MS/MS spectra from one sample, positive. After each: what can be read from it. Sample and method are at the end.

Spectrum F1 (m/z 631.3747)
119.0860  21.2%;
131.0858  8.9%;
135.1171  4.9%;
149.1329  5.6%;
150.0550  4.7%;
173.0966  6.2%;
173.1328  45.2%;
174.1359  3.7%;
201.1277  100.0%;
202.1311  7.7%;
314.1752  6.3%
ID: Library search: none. No formula scored well. Low-mass fragments fit 131.0858 C10H11+, 119.0860 C9H11+. It comes off at 47.8 min.

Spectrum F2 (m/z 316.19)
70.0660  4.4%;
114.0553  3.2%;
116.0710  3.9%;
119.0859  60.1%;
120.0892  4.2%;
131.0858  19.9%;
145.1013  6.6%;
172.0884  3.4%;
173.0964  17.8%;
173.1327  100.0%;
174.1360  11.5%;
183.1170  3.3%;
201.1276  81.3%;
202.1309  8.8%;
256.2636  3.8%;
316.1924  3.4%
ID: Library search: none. No formula scored well. Low-mass fragments fit 145.1013 C11H13+, 131.0858 C10H11+, 119.0859 C9H11+. It comes off at 47.6 min.

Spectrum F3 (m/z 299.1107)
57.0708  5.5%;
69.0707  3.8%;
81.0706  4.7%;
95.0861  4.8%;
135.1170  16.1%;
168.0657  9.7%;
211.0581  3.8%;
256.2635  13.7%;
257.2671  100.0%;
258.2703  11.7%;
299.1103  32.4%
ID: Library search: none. No formula scored well. Low-mass fragments fit 57.0708 C4H9+. It comes off at 48.0 min.

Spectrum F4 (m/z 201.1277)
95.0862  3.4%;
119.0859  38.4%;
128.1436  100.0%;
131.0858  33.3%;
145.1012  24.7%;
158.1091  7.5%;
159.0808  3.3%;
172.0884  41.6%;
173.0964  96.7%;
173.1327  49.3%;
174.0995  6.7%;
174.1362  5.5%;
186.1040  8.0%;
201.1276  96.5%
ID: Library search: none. No formula scored well. Low-mass fragments fit 145.1012 C11H13+, 131.0858 C10H11+, 128.1436 C8H18N+, 119.0859 C9H11+. It comes off at 48.0 min.

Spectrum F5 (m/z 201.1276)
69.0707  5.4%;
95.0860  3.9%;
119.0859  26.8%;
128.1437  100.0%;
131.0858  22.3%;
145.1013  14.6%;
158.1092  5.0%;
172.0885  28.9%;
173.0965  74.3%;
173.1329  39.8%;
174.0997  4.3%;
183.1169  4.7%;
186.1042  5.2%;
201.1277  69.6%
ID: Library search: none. No formula scored well. Low-mass fragments fit 145.1013 C11H13+, 131.0858 C10H11+, 128.1437 C8H18N+, 119.0859 C9H11+, 69.0707 C5H9+. It comes off at 47.6 min.

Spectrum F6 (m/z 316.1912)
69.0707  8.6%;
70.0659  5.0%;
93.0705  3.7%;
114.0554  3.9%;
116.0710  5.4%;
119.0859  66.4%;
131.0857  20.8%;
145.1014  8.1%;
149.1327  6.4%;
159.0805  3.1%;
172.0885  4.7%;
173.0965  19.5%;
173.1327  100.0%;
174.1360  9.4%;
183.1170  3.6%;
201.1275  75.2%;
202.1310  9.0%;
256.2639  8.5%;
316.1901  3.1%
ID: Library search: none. No formula scored well. Low-mass fragments fit 145.1014 C11H13+, 131.0857 C10H11+, 119.0859 C9H11+, 116.0710 C5H10NO2+, 70.0659 C4H8N+, 69.0707 C5H9+. It comes off at 48.0 min.

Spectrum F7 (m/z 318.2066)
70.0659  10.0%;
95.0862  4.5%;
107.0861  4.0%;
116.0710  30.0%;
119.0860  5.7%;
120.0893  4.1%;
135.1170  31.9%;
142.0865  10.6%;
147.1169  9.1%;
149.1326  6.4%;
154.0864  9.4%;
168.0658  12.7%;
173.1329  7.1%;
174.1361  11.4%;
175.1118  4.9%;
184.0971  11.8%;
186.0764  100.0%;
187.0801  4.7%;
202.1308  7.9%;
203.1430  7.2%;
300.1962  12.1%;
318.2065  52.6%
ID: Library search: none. No formula scored well. Low-mass fragments fit 147.1169 C11H15+, 119.0860 C9H11+, 116.0710 C5H10NO2+, 70.0659 C4H8N+. It comes off at 47.9 min.

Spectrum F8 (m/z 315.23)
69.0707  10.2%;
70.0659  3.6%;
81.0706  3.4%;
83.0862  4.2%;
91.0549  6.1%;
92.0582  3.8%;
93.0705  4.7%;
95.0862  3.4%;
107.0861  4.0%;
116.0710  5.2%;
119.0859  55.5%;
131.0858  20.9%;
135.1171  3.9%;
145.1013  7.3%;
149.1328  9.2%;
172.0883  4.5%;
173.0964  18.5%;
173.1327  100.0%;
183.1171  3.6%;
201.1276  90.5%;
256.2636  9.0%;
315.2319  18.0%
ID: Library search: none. No formula scored well. Low-mass fragments fit 145.1013 C11H13+, 119.0859 C9H11+, 116.0710 C5H10NO2+, 91.0549 C7H7+, 69.0707 C5H9+. It comes off at 47.8 min.

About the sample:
Sample origin: Aspergillus aculeatus
Instrument: Q Exactive
Study: FAC-MS A terreus
MassIVE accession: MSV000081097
